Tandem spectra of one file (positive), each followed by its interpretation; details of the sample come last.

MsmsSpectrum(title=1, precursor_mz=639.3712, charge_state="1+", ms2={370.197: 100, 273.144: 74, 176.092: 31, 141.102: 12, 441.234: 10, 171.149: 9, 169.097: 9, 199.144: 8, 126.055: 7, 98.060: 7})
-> Tentative composition C30H51N6O9+. This spectrum alone may not be enough to confirm it. (p = 0.56). It comes off at 248 s.

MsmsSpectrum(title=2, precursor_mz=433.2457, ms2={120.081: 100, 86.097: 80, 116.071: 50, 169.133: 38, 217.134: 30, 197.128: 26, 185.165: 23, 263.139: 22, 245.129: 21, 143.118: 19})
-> Tentative composition C22H33N4O5+. A better scan would help confirm this. (p = 0.66). It comes off at 251 s.

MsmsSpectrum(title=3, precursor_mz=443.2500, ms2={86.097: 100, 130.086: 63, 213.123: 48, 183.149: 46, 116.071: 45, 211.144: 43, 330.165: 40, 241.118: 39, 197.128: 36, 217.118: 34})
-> Peaks explained: 213.123 C10H17N2O3+, 183.149 C10H19N2O+, 130.086 C6H12NO2+, 86.097 C5H12N+. Tentative composition C20H35N4O7+. (p = 0.60). It comes off at 213 s.

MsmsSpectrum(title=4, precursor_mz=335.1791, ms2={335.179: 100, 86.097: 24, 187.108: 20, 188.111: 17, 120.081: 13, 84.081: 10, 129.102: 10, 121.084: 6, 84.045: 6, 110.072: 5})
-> Fragments with one fitting formula: 129.102 C6H13N2O+, 86.097 C5H12N+, 84.081 C5H10N+. Often a marker: 86.097 (leucine or isoleucine immonium), 84.081 (lysine or pipecolate immonium); isomers are possible. It comes off at 209 s.

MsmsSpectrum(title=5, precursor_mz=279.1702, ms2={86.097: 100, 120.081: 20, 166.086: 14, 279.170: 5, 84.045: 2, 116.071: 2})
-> Fragments: 166.086 C9H12NO2+, 86.097 C5H12N+. [M+H]+ of C15H22N2O3; a weak lead is H-Leu-Phe-OH, CC(C)CC(N)C(=O)NC(Cc1ccccc1)C(=O)O or something close to it. Class: Carboxylic acids and derivatives. (p = 0.53). It comes off at 241 s.
Candidates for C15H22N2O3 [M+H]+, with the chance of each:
- H-Leu-Phe-OH, CC(C)CC(N)C(=O)NC(Cc1ccccc1)C(=O)O (0.53)
- H-Ile-Phe, CCC(C)C(N)C(=O)NC(Cc1ccccc1)C(=O)O (0.06)
- other (0.41)

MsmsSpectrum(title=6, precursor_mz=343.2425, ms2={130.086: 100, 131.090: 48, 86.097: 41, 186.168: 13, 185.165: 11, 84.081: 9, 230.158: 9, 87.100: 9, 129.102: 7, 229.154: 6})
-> C17H32N3O4+; most likely C17H31N3O4 as [M+H]+. No structure assigned. What was isolated is the M+1 isotope of that ion. (p = 0.71). It comes off at 244 s.

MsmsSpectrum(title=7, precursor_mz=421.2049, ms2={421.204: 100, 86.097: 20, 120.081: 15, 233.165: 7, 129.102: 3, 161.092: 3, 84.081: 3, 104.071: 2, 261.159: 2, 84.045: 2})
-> Fragments with one fitting formula: 161.092 C6H13N2O3+, 129.102 C6H13N2O+, 86.097 C5H12N+. Often a marker: 86.097 (leucine or isoleucine immonium); isomers are possible. It comes off at 254 s.

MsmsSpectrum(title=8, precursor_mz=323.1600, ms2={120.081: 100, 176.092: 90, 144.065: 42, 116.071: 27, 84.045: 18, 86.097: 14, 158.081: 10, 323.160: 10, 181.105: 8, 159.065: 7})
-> Fragments: 176.092 C7H14NO4+, 158.081 C7H12NO3+, 144.065 C6H10NO3+, 116.071 C5H10NO2+, 86.097 C5H12N+, 84.045 C4H6NO+. [M+H]+ of C16H22N2O5; probably COC(=O)CCC(NC(=O)C(N)Cc1ccccc1)C(=O)OC or a near isomer. Class: Carboxylic acids and derivatives. (p = 0.72). It comes off at 234 s.
Candidates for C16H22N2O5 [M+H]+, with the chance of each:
- COC(=O)CCC(NC(=O)C(N)Cc1ccccc1)C(=O)OC (0.72)
- other (0.28)

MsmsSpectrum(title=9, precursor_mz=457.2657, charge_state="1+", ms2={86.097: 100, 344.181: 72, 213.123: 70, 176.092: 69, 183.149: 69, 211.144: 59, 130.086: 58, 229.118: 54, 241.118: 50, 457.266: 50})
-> Fragments: 344.181 C15H26N3O6+, 213.123 C10H17N2O3+, 86.097 C5H12N+. C21H37N4O7+; most likely C21H36N4O7 as [M+H]+. No structure assigned. (p = 0.74). It comes off at 238 s.

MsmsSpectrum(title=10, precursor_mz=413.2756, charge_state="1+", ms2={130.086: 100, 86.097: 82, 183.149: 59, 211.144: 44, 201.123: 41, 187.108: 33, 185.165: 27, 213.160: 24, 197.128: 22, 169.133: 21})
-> Fragment formulas: 211.144 C11H19N2O2+, 183.149 C10H19N2O+, 130.086 C6H12NO2+, 86.097 C5H12N+. Tentative composition C20H37N4O5+. (p = 0.61). It comes off at 237 s.

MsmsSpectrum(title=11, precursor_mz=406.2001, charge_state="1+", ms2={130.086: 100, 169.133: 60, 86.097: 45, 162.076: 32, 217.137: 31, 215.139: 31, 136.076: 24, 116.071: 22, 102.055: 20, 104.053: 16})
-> C17H32N3O6S+; most likely C17H31N3O6S as [M+H]+. No structure assigned. A better scan would help confirm this. (p = 0.89). It comes off at 249 s.

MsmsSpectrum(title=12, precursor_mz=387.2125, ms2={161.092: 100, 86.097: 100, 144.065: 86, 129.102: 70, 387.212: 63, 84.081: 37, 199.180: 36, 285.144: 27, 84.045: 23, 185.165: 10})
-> Fragments with one fitting formula: 144.065 C6H10NO3+, 129.102 C6H13N2O+, 86.097 C5H12N+. Often a marker: 86.097 (leucine or isoleucine immonium); isomers are possible. It comes off at 201 s.

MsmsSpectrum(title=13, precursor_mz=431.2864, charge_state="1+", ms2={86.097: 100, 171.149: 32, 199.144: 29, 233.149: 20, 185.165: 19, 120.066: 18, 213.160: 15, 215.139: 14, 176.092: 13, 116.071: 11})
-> Peaks explained: 171.149 C9H19N2O+, 86.097 C5H12N+. Tentative composition C20H39N4O6+. (p = 0.63). It comes off at 221 s.

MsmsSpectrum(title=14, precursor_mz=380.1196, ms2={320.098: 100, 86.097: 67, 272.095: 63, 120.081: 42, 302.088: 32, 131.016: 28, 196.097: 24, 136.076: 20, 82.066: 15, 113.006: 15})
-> Precursor loses C2H4O2 to 320.098. Fragments with one fitting formula: 136.076 C8H10NO+, 86.097 C5H12N+, 82.066 C5H8N+. Often a marker: 136.076 (tyrosine immonium), 86.097 (leucine or isoleucine immonium); isomers are possible. It comes off at 243 s.

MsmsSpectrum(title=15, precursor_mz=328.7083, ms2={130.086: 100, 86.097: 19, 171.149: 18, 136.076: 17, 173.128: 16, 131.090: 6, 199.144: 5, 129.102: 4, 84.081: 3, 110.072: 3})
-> Fragments with one fitting formula: 86.097 C5H12N+. Often a marker: 86.097 (leucine or isoleucine immonium); isomers are possible. It comes off at 204 s.

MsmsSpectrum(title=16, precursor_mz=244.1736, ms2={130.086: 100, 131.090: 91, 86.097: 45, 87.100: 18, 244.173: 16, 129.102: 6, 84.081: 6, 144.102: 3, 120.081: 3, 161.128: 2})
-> C12H23N2O3+; most likely C12H22N2O3 as [M+H]+. No structure assigned. Class: Carboxylic acids and derivatives. What was isolated is the M+1 isotope of that ion. (p = 0.87). It comes off at 198 s.

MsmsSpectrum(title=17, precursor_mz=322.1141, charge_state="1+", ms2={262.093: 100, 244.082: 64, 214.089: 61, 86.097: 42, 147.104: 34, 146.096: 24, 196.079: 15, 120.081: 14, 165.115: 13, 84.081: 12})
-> Formula candidates: C13H24NO4S2+ (score 0.85, explains 100%). The first would be C13H23NO4S2 as [M+H]+. If C13H24NO4S2+: fragment formulas: 262.093 C11H20NO2S2+, 244.082 C11H18NOS2+. Precursor loses C2H4O2 to 262.093. It comes off at 242 s.

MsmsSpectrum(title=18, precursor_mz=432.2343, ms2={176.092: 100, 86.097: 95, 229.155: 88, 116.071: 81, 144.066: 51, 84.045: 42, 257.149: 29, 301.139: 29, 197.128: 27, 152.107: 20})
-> Formula candidates: C19H34N3O8+ (score 0.22, explains 97%). Precursor loses C8H13NO5 to 229.155. Fragments with one fitting formula: 144.066 C6H10NO3+, 116.071 C5H10NO2+, 86.097 C5H12N+. Often a marker: 86.097 (leucine or isoleucine immonium); isomers are possible. It comes off at 253 s.

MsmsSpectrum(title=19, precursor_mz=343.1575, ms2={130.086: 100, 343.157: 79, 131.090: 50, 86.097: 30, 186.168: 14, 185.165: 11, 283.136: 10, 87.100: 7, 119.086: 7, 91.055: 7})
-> Fragments with one fitting formula: 130.086 C6H12NO2+, 119.086 C9H11+, 86.097 C5H12N+. Often a marker: 86.097 (leucine or isoleucine immonium); isomers are possible. It comes off at 249 s.

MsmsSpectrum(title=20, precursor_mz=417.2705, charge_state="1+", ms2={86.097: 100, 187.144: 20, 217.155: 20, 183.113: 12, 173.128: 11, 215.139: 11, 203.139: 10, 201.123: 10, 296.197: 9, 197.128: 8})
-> Main product ions: 217.155 C10H21N2O3+, 187.144 C9H19N2O2+, 86.097 C5H12N+. C19H37N4O6+; most likely C19H36N4O6 as [M+H]+. No structure assigned. (p = 0.76). It comes off at 232 s.

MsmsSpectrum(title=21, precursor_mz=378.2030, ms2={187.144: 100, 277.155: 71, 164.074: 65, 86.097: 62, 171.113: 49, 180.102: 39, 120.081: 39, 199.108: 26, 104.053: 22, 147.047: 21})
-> Fragments with one fitting formula: 171.113 C8H15N2O2+, 86.097 C5H12N+. Often a marker: 86.097 (leucine or isoleucine immonium); isomers are possible. It comes off at 255 s.

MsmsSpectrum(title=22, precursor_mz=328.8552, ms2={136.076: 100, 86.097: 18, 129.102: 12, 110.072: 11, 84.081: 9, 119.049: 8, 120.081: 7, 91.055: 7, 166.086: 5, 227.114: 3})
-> Fragments with one fitting formula: 110.072 C5H8N3+, 86.097 C5H12N+, 84.081 C5H10N+. Often a marker: 86.097 (leucine or isoleucine immonium); isomers are possible. It comes off at 210 s.

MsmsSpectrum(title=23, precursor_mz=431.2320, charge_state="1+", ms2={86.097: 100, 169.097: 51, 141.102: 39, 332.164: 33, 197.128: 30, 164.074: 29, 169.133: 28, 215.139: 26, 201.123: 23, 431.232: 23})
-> Tentative composition C19H35N4O5S+. (p = 0.68). It comes off at 231 s.

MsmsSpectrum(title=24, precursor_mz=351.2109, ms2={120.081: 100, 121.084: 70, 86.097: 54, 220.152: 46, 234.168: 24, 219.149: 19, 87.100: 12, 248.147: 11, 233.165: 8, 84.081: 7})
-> Tentative composition C18H28N3O4+. What was isolated is the M+1 isotope of that ion. (p = 0.54). It comes off at 237 s.

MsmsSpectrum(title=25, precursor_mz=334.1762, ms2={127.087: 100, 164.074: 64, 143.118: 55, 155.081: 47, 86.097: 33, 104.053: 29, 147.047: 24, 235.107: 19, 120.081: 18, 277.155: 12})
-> Fragments: 143.118 C7H15N2O+, 127.087 C6H11N2O+. Tentative composition C17H24N3O4+. (p = 0.68). It comes off at 246 s.
Candidates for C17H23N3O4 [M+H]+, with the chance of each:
- COC(=O)C(Cc1ccccc1)NC(=O)C1CCCN1C(=O)CN (in silico) (0.12)
- other (0.88)

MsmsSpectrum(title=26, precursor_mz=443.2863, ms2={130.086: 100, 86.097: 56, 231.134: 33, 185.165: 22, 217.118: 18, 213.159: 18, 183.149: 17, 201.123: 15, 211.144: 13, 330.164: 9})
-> Assigned ions: 231.134 C10H19N2O4+, 217.118 C9H17N2O4+, 213.159 C11H21N2O2+, 185.165 C10H21N2O+, 130.086 C6H12NO2+, 86.097 C5H12N+. C21H39N4O6+; most likely C21H38N4O6 as [M+H]+. No structure assigned. (p = 0.88). It comes off at 228 s.

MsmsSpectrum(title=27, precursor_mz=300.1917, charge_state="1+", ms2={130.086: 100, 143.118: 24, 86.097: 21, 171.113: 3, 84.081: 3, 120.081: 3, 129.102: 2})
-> Fragment formulas: 143.118 C7H15N2O+, 130.086 C6H12NO2+, 86.097 C5H12N+. C14H26N3O4+; most likely C14H25N3O4 as [M+H]+. No structure assigned. (p = 0.86). It comes off at 239 s.

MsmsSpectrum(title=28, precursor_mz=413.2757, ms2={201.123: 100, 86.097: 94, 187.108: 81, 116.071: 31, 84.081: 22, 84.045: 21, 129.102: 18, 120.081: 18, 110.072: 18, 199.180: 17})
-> Fragments: 201.123 C9H17N2O3+, 86.097 C5H12N+. C20H37N4O5+; most likely C20H36N4O5 as [M+H]+. No structure assigned. (p = 0.78). It comes off at 216 s.

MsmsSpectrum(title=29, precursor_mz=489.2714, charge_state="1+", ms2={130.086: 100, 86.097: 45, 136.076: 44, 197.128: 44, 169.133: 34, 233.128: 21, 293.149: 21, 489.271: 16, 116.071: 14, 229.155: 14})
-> Fragments with one fitting formula: 136.076 C8H10NO+, 130.086 C6H12NO2+, 86.097 C5H12N+. Often a marker: 136.076 (tyrosine immonium), 86.097 (leucine or isoleucine immonium); isomers are possible. It comes off at 251 s.

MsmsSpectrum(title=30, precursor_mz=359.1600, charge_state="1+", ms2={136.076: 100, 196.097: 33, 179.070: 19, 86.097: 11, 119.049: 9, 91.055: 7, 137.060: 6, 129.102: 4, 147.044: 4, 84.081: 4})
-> Main product ions: 196.097 C10H14NO3+, 136.076 C8H10NO+. [M+H]+ of C19H22N2O5; a weak lead is COC(=O)C(Cc1ccc(O)cc1)NC(=O)C(N)Cc1ccc(O)cc1 or something close to it. Class: Carboxylic acids and derivatives. (p = 0.57). It comes off at 218 s.
Candidates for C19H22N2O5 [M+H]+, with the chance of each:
- COC(=O)C(Cc1ccc(O)cc1)NC(=O)C(N)Cc1ccc(O)cc1 (0.57)
- other (0.43)

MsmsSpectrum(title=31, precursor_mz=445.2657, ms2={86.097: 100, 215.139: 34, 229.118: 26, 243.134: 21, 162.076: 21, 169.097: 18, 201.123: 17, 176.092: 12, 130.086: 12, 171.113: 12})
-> Main product ions: 243.134 C11H19N2O4+, 229.118 C10H17N2O4+, 215.139 C10H19N2O3+, 169.097 C8H13N2O2+, 162.076 C6H12NO4+, 86.097 C5H12N+. C20H37N4O7+; most likely C20H36N4O7 as [M+H]+. No structure assigned. (p = 0.88). It comes off at 250 s.

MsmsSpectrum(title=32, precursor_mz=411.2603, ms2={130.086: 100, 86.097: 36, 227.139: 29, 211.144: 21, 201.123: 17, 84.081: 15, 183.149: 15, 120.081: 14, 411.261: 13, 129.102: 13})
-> Assigned ions: 227.139 C11H19N2O3+, 211.144 C11H19N2O2+, 201.123 C9H17N2O3+, 130.086 C6H12NO2+, 86.097 C5H12N+, 84.081 C5H10N+. Tentative composition C20H35N4O5+. (p = 0.57). It comes off at 225 s.

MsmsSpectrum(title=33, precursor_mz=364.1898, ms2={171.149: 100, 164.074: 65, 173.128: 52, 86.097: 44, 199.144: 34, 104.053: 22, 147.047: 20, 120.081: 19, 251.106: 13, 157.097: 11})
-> Tentative composition C15H30N3O5S+. This spectrum alone may not be enough to confirm it. (p = 0.58). It comes off at 244 s.

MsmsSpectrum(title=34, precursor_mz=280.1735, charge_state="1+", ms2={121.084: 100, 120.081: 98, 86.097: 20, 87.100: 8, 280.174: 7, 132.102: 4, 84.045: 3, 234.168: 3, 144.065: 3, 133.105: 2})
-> Tentative composition C15H23N2O3+. Class: Carboxylic acids and derivatives. What was isolated is the M+1 isotope of that ion. (p = 0.86). It comes off at 233 s.

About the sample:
Source given for the study: Lingulodinium
Instrument: Q Exactive
Study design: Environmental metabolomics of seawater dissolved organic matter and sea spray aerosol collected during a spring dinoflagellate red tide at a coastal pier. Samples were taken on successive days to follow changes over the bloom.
Sample metadata: material: seawater dissolved organic matter (PPL extracted); method: positive mode; setting: coastal pier, red tide bloom
Data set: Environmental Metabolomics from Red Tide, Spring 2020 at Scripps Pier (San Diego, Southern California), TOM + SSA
Tags: DOM, TOM, Environmental Metabolomics, Sea Spray Aerosols, Red Tide, Dinoflagelate
